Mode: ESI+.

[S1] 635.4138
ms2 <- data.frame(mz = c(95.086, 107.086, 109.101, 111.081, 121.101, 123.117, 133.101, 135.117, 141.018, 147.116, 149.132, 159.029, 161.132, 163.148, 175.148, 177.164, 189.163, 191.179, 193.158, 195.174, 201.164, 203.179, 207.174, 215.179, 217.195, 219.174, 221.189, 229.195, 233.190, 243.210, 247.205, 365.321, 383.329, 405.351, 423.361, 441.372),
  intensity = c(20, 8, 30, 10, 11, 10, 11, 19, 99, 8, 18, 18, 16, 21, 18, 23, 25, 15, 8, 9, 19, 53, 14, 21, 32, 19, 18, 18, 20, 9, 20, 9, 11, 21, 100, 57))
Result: C36H59O9+; most likely C36H58O9 as [M+H]+. No structure assigned. Confidence 0.87. It comes off at 413 s.
Peak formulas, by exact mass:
  441.372 = C30H49O2+ (loss of C6H10O7)
  423.361 = C30H47O+
  405.351 = C30H45+
  383.329 = C27H43O+
  365.321 = C27H41+
  247.205 = C17H27O+
  243.210 = C18H27+
  233.190 = C16H25O+
  229.195 = C17H25+
  221.189 = C15H25O+
  219.174 = C15H23O+
  217.195 = C16H25+
  215.179 = C16H23+
  207.174 = C14H23O+
  203.179 = C15H23+
  201.164 = C15H21+
  195.174 = C13H23O+
  193.158 = C13H21O+
  191.179 = C14H23+
  189.163 = C14H21+
  177.164 = C13H21+
  175.148 = C13H19+
  163.148 = C12H19+
  161.132 = C12H17+
  159.029 = C6H7O5+
  149.132 = C11H17+
  147.116 = C11H15+
  141.018 = C6H5O4+
  135.117 = C10H15+
  133.101 = C10H13+
  123.117 = C9H15+
  111.081 = C7H11O+
  109.101 = C8H13+
  107.086 = C8H11+
  95.086 = C7H11+
Chance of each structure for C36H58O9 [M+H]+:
  soyasapogenol B 3-O-beta-glucuronide, CC1(C)CC(O)C2(C)CCC3(C)C(=CCC4C5(C)CCC(OC6OC(C(=O)O)C(O)C(O)C6O)C(C)(CO)C5CCC43C)C2C1 (0.17)
  something else (0.83)

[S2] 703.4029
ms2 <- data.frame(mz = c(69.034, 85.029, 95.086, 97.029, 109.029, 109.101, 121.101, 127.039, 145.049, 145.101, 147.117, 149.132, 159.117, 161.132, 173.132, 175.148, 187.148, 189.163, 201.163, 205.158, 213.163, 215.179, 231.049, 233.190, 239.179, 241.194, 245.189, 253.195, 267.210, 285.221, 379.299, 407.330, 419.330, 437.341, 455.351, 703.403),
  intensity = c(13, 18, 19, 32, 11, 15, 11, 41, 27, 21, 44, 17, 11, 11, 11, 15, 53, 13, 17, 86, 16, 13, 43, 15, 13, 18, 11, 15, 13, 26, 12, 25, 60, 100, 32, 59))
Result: Ion formula probably C39H59O11+. Confidence 0.81. It comes off at 409 s.
Peak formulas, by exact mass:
  703.403 = C39H59O11+ precursor
  455.351 = C30H47O3+
  437.341 = C30H45O2+
  419.330 = C30H43O+
  407.330 = C29H43O+
  379.299 = C27H39O+
  285.221 = C20H29O+
  267.210 = C20H27+
  253.195 = C19H25+
  245.189 = C17H25O+
  241.194 = C18H25+
  239.179 = C18H23+
  233.190 = C16H25O+
  231.049 = C9H11O7+
  215.179 = C16H23+
  213.163 = C16H21+
  205.158 = C14H21O+
  201.163 = C15H21+
  189.163 = C14H21+
  187.148 = C14H19+
  175.148 = C13H19+
  173.132 = C13H17+
  161.132 = C12H17+
  159.117 = C12H15+
  149.132 = C11H17+
  147.117 = C11H15+
  145.101 = C11H13+
  145.049 = C6H9O4+
  127.039 = C6H7O3+
  109.101 = C8H13+
  109.029 = C6H5O2+
  97.029 = C5H5O2+
  95.086 = C7H11+
  85.029 = C4H5O2+
  69.034 = C4H5O+

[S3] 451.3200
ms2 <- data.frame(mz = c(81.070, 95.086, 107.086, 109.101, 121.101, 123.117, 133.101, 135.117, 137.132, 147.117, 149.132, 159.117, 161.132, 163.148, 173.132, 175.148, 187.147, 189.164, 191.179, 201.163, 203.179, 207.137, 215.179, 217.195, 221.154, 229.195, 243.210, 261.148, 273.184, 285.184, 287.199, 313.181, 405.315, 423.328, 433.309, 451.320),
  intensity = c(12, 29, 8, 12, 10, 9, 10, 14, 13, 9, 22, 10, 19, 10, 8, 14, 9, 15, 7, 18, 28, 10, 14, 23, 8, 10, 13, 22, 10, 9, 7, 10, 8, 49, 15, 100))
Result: Ion formula probably C30H43O3+. This scan alone may not settle the call. Confidence 0.87. It comes off at 406 s.
Peak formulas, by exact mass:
  451.320 = C30H43O3+ precursor
  433.309 = C30H41O2+ (loss of H2O)
  405.315 = C29H41O+ (loss of CH2O2)
  313.181 = C20H25O3+ (loss of C10H18)
  287.199 = C19H27O2+ (loss of C11H16O)
  285.184 = C19H25O2+ (loss of C11H18O)
  273.184 = C18H25O2+ (loss of C12H18O)
  261.148 = C16H21O3+ (loss of C14H22)
  243.210 = C18H27+
  229.195 = C17H25+
  221.154 = C14H21O2+
  217.195 = C16H25+
  215.179 = C16H23+
  207.137 = C13H19O2+
  203.179 = C15H23+
  201.163 = C15H21+
  191.179 = C14H23+
  189.164 = C14H21+
  187.147 = C14H19+
  175.148 = C13H19+
  173.132 = C13H17+
  163.148 = C12H19+
  161.132 = C12H17+
  159.117 = C12H15+
  149.132 = C11H17+
  147.117 = C11H15+
  137.132 = C10H17+
  135.117 = C10H15+
  133.101 = C10H13+
  123.117 = C9H15+
  109.101 = C8H13+
  107.086 = C8H11+
  95.086 = C7H11+
  81.070 = C6H9+

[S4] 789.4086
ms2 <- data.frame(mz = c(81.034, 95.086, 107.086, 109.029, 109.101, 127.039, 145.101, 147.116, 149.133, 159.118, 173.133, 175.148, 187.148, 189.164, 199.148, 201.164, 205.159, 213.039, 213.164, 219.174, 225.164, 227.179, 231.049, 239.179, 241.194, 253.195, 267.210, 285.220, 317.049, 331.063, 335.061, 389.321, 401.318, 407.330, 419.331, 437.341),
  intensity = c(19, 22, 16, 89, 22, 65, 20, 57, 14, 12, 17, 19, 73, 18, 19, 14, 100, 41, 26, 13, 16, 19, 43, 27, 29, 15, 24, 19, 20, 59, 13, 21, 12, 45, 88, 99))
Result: Low-mass fragments fit 173.133 C13H17+, 149.133 C11H17+, 147.116 C11H15+, 145.101 C11H13+, 127.039 C6H7O3+, 109.101 C8H13+, 109.029 C6H5O2+, 107.086 C8H11+, 95.086 C7H11+, 81.034 C5H5O+. It comes off at 422 s.

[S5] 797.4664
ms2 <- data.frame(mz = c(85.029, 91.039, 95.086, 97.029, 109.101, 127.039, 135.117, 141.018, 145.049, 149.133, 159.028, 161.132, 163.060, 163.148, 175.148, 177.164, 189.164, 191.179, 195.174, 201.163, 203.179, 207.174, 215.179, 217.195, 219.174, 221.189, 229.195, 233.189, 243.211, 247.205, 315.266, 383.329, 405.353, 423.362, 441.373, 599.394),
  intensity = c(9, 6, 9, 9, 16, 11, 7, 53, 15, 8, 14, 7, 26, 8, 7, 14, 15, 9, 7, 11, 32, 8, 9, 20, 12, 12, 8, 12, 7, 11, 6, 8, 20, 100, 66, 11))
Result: Tentatively Soyasaponin III, CC1(C)CC(O)C2(C)CCC3(C)C(=CCC4C5(C)CCC(OC6OC(C(=O)O)C(O)C(O)C6OC6OC(CO)C(O)C(O)C6O)C(C)(CO)C5CCC43C)C2C1 or a related isomer (C42H68O14, [M+H]+). Confidence 0.66. It comes off at 414 s.
Peak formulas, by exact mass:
  599.394 = C36H55O7+ (loss of C6H14O7)
  441.373 = C30H49O2+
  423.362 = C30H47O+
  405.353 = C30H45+
  383.329 = C27H43O+
  247.205 = C17H27O+
  243.211 = C18H27+
  233.189 = C16H25O+
  229.195 = C17H25+
  221.189 = C15H25O+
  219.174 = C15H23O+
  217.195 = C16H25+
  215.179 = C16H23+
  207.174 = C14H23O+
  203.179 = C15H23+
  201.163 = C15H21+
  195.174 = C13H23O+
  191.179 = C14H23+
  189.164 = C14H21+
  177.164 = C13H21+
  175.148 = C13H19+
  163.148 = C12H19+
  163.060 = C6H11O5+
  161.132 = C12H17+
  159.028 = C6H7O5+
  149.133 = C11H17+
  145.049 = C6H9O4+
  141.018 = C6H5O4+
  135.117 = C10H15+
  127.039 = C6H7O3+
  109.101 = C8H13+
  97.029 = C5H5O2+
  95.086 = C7H11+
  91.039 = C3H7O3+
  85.029 = C4H5O2+
Chance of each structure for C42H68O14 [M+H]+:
  Soyasaponin III, CC1(C)CC(O)C2(C)CCC3(C)C(=CCC4C5(C)CCC(OC6OC(C(=O)O)C(O)C(O)C6OC6OC(CO)C(O)C(O)C6O)C(C)(CO)C5CCC43C)C2C1 (0.66)
  CC1(C)CC2C3=CCC4C5(C)CCC(OC6OC(C(=O)O)C(O)C(O)C6OC6OC(CO)C(O)C(O)C6O)C(C)(CO)C5CCC4(C)C3(C)CCC2(C)CC1O (0.07)
  something else (0.27)

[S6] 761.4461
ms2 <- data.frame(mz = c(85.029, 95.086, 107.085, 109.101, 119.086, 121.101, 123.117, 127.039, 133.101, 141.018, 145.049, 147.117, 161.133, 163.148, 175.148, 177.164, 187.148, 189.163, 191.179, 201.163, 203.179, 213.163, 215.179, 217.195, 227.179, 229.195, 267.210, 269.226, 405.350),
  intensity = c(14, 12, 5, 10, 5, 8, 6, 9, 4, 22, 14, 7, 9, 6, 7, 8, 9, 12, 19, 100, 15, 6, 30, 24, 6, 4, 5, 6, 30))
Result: Ion formula probably C42H65O12+. Confidence 0.52. It comes off at 402 s.
Peak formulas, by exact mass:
  405.350 = C30H45+
  269.226 = C20H29+
  267.210 = C20H27+
  229.195 = C17H25+
  227.179 = C17H23+
  217.195 = C16H25+
  215.179 = C16H23+
  213.163 = C16H21+
  203.179 = C15H23+
  201.163 = C15H21+
  191.179 = C14H23+
  189.163 = C14H21+
  187.148 = C14H19+
  177.164 = C13H21+
  175.148 = C13H19+
  163.148 = C12H19+
  161.133 = C12H17+
  147.117 = C11H15+
  145.049 = C6H9O4+
  141.018 = C6H5O4+
  133.101 = C10H13+
  127.039 = C6H7O3+
  123.117 = C9H15+
  119.086 = C9H11+
  109.101 = C8H13+
  107.085 = C8H11+
  95.086 = C7H11+
  85.029 = C4H5O2+

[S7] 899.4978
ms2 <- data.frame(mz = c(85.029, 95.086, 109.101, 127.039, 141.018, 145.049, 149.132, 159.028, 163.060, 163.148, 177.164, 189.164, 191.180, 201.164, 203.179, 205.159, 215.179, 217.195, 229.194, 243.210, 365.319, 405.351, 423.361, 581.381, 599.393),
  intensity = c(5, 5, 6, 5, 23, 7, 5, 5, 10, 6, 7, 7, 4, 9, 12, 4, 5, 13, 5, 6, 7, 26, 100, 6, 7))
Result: C46H75O17+; most likely C46H74O17 as [M+H]+. No structure assigned. Confidence 0.85. It comes off at 405 s.
Peak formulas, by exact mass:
  599.393 = C36H55O7+
  581.381 = C36H53O6+
  423.361 = C30H47O+
  405.351 = C30H45+
  365.319 = C27H41+
  243.210 = C18H27+
  229.194 = C17H25+
  217.195 = C16H25+
  215.179 = C16H23+
  205.159 = C14H21O+
  203.179 = C15H23+
  201.164 = C15H21+
  191.180 = C14H23+
  189.164 = C14H21+
  177.164 = C13H21+
  163.148 = C12H19+
  163.060 = C6H11O5+
  159.028 = C6H7O5+
  149.132 = C11H17+
  145.049 = C6H9O4+
  141.018 = C6H5O4+
  127.039 = C6H7O3+
  109.101 = C8H13+
  95.086 = C7H11+
  85.029 = C4H5O2+

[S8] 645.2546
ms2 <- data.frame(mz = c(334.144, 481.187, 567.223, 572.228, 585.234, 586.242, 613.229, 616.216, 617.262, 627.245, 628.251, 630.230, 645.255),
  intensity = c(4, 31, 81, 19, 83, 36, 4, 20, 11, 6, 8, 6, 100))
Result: Precursor loses CO to 617.262, C2H4O2 to 585.234. Candidate ion formulas, none certain: C34H37N4O9+ (score 0.22, explains 92%). It comes off at 412 s.

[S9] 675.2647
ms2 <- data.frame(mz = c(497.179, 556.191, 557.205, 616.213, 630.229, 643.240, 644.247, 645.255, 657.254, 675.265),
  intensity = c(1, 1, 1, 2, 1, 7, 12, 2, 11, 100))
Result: Precursor loses H2O to 657.254, CH2O to 645.255, CH4O to 643.240. Candidate ion formulas, none certain: C34H43O14+ (score 0.87, explains 93%). The first would be C34H42O14 as [M+H]+. Under C34H43O14+: peaks explained: 657.254 C34H41O13+, 645.255 C33H41O13+, 643.240 C33H39O13+, 497.179 C27H29O9+. It comes off at 403 s.

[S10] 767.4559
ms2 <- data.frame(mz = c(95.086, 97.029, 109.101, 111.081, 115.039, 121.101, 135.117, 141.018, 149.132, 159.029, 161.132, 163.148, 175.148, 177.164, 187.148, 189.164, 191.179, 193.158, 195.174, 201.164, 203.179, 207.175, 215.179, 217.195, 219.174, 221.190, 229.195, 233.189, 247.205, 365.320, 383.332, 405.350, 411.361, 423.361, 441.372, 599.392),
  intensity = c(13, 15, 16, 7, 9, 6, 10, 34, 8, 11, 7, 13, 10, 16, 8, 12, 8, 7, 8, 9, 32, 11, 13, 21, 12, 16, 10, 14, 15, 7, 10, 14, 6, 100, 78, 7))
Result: Likely Soyasaponin IV, CC1(C)CC(O)C2(C)CCC3(C)C(=CCC4C5(C)CCC(OC6OC(C(=O)O)C(O)C(O)C6OC6OCC(O)C(O)C6O)C(C)(CO)C5CCC43C)C2C1 or a close isomer (C41H66O13, [M+H]+). Confidence 0.82. It comes off at 411 s.
Peak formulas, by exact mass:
  599.392 = C36H55O7+ (loss of C5H12O6)
  441.372 = C30H49O2+
  423.361 = C30H47O+
  411.361 = C29H47O+
  405.350 = C30H45+
  383.332 = C27H43O+
  365.320 = C27H41+
  247.205 = C17H27O+
  233.189 = C16H25O+
  229.195 = C17H25+
  221.190 = C15H25O+
  219.174 = C15H23O+
  217.195 = C16H25+
  215.179 = C16H23+
  207.175 = C14H23O+
  203.179 = C15H23+
  201.164 = C15H21+
  195.174 = C13H23O+
  193.158 = C13H21O+
  191.179 = C14H23+
  189.164 = C14H21+
  187.148 = C14H19+
  177.164 = C13H21+
  175.148 = C13H19+
  163.148 = C12H19+
  161.132 = C12H17+
  159.029 = C6H7O5+
  149.132 = C11H17+
  141.018 = C6H5O4+
  135.117 = C10H15+
  115.039 = C5H7O3+
  111.081 = C7H11O+
  109.101 = C8H13+
  97.029 = C5H5O2+
  95.086 = C7H11+
Chance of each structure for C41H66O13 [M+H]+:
  Soyasaponin IV, CC1(C)CC(O)C2(C)CCC3(C)C(=CCC4C5(C)CCC(OC6OC(C(=O)O)C(O)C(O)C6OC6OCC(O)C(O)C6O)C(C)(CO)C5CCC43C)C2C1 (0.30)
  CC1(C)CC(O)C2(C)CCC3(C)C(=CCC4C5(C)CCC(OC6OC(C(=O)O)C(O)C(O)C6OC6OC(CO)C(O)C6O)C(C)(CO)C5CCC43C)C2C1 (0.05)
  something else (0.65)

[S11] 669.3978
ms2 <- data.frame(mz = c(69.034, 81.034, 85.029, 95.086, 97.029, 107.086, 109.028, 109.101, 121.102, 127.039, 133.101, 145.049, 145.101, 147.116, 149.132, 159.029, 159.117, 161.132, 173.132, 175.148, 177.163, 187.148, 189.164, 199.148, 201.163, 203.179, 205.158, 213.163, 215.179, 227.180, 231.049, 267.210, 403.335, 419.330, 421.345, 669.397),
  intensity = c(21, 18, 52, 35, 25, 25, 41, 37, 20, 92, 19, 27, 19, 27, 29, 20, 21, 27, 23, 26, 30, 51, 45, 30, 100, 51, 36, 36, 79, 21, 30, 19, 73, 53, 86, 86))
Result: Ion formula probably C39H57O9+. Confidence 0.77. It comes off at 409 s.
Peak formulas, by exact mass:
  669.397 = C39H57O9+ precursor
  421.345 = C30H45O+
  419.330 = C30H43O+
  403.335 = C30H43+
  267.210 = C20H27+
  231.049 = C9H11O7+
  227.180 = C17H23+
  215.179 = C16H23+
  213.163 = C16H21+
  205.158 = C14H21O+
  203.179 = C15H23+
  201.163 = C15H21+
  199.148 = C15H19+
  189.164 = C14H21+
  187.148 = C14H19+
  177.163 = C13H21+
  175.148 = C13H19+
  173.132 = C13H17+
  161.132 = C12H17+
  159.117 = C12H15+
  159.029 = C6H7O5+
  149.132 = C11H17+
  147.116 = C11H15+
  145.101 = C11H13+
  145.049 = C6H9O4+
  133.101 = C10H13+
  127.039 = C6H7O3+
  109.101 = C8H13+
  109.028 = C6H5O2+
  107.086 = C8H11+
  97.029 = C5H5O2+
  95.086 = C7H11+
  85.029 = C4H5O2+
  81.034 = C5H5O+
  69.034 = C4H5O+

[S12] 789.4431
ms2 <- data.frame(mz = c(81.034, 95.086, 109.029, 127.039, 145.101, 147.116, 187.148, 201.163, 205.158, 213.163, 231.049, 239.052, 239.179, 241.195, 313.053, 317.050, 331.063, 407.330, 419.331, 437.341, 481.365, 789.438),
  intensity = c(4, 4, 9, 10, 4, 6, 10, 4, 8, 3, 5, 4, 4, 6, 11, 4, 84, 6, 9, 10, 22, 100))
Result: Low-mass fragments fit 147.116 C11H15+, 127.039 C6H7O3+, 109.029 C6H5O2+, 95.086 C7H11+. It comes off at 411 s.

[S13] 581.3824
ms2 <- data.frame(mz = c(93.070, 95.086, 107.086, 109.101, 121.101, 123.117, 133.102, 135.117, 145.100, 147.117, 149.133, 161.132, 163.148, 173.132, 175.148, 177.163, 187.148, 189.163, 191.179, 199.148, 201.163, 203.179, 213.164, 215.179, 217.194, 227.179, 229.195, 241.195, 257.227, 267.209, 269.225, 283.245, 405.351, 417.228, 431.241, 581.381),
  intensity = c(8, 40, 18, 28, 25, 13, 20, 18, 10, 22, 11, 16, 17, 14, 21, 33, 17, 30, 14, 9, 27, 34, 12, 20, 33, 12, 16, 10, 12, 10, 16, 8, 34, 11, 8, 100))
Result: Ion formula probably C36H53O6+. Confidence 0.78. It comes off at 414 s.
Peak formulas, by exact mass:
  581.381 = C36H53O6+ precursor
  431.241 = C25H35O6+ (loss of C11H18)
  417.228 = C24H33O6+ (loss of C12H20)
  405.351 = C30H45+ (loss of C6H8O6)
  269.225 = C20H29+
  257.227 = C19H29+
  241.195 = C18H25+
  229.195 = C17H25+
  227.179 = C17H23+
  215.179 = C16H23+
  213.164 = C16H21+
  203.179 = C15H23+
  201.163 = C15H21+
  199.148 = C15H19+
  191.179 = C14H23+
  189.163 = C14H21+
  187.148 = C14H19+
  177.163 = C13H21+
  175.148 = C13H19+
  173.132 = C13H17+
  163.148 = C12H19+
  161.132 = C12H17+
  149.133 = C11H17+
  147.117 = C11H15+
  145.100 = C11H13+
  135.117 = C10H15+
  133.102 = C10H13+
  123.117 = C9H15+
  109.101 = C8H13+
  107.086 = C8H11+
  95.086 = C7H11+
  93.070 = C7H9+

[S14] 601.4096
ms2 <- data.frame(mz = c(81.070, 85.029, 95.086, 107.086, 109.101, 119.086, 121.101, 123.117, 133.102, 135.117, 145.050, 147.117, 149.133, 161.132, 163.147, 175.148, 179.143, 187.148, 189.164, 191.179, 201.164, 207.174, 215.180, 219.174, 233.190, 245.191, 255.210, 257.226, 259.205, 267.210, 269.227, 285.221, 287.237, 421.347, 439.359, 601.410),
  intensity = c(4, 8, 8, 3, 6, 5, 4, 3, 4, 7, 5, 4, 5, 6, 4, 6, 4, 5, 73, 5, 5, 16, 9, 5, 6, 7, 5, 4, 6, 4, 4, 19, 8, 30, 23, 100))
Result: Ion formula probably C36H57O7+. Confidence 0.85. It comes off at 419 s.
Peak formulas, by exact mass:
  601.410 = C36H57O7+ precursor
  421.347 = C30H45O+ (loss of C6H12O6)
  287.237 = C20H31O+
  285.221 = C20H29O+
  269.227 = C20H29+
  267.210 = C20H27+
  259.205 = C18H27O+
  257.226 = C19H29+
  255.210 = C19H27+
  245.191 = C17H25O+
  233.190 = C16H25O+
  219.174 = C15H23O+
  215.180 = C16H23+
  207.174 = C14H23O+
  201.164 = C15H21+
  191.179 = C14H23+
  189.164 = C14H21+
  187.148 = C14H19+
  179.143 = C12H19O+
  175.148 = C13H19+
  161.132 = C12H17+
  149.133 = C11H17+
  147.117 = C11H15+
  145.050 = C6H9O4+
  135.117 = C10H15+
  133.102 = C10H13+
  123.117 = C9H15+
  119.086 = C9H11+
  109.101 = C8H13+
  107.086 = C8H11+
  95.086 = C7H11+
  85.029 = C4H5O2+
  81.070 = C6H9+

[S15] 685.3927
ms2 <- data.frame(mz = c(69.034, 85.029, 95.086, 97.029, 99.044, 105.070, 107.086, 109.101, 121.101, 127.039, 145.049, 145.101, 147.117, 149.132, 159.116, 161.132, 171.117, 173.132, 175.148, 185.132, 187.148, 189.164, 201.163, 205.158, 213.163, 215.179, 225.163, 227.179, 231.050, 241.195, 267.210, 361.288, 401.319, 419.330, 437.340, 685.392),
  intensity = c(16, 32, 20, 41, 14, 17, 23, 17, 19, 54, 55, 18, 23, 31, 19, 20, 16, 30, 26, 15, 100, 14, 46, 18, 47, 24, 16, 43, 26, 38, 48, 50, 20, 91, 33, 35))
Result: Precursor loses C12H20O10 to 361.288. Candidate ion formulas, none certain: C39H57O10+ (score 0.68, explains 100%); C32H62O13P+ (score 0.10, explains 100%). The first would be C39H56O10 as [M+H]+. Under C39H57O10+: assigned ions: 437.340 C30H45O2+, 419.330 C30H43O+, 401.319 C30H41+, 361.288 C27H37+, 267.210 C20H27+, 241.195 C18H25+, 231.050 C9H11O7+, 227.179 C17H23+, 225.163 C17H21+, 215.179 C16H23+, 213.163 C16H21+, 205.158 C14H21O+, 201.163 C15H21+, 189.164 C14H21+, 187.148 C14H19+, 185.132 C14H17+, 175.148 C13H19+, 173.132 C13H17+, 171.117 C13H15+, 161.132 C12H17+, 159.116 C12H15+, 149.132 C11H17+, 147.117 C11H15+, 145.101 C11H13+, 145.049 C6H9O4+, 127.039 C6H7O3+, 109.101 C8H13+, 107.086 C8H11+, 105.070 C8H9+, 99.044 C5H7O2+, 97.029 C5H5O2+, 95.086 C7H11+, 85.029 C4H5O2+, 69.034 C4H5O+. It comes off at 408 s.

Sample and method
Species: Cladrastis kentukea
Acquired on: Orbitrap Fusion
Sample: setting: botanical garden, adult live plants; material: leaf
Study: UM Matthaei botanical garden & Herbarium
Tags: Plant peptides
